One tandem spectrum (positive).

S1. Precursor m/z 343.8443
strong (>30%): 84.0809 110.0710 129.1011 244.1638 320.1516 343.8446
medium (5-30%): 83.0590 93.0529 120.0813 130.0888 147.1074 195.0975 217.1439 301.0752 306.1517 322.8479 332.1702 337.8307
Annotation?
By mass alone: 120.0813 C8H10N+, 84.0809 C5H10N+. Possible markers: 120.0813 (phenylalanine immonium), 84.0809 (lysine or pipecolate immonium). No formula scored well. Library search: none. Observed at 7.0 min.

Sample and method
Organism listed for the study: Escherichia coli
Mass spectrometer: maXis 4G
Material: culture supernatant
Extract: solid-phase extraction, methanol eluate
Medium: tryptic soy broth
Dataset: AMG Bloom Attack
Keywords: bacteria, cultures, bloom
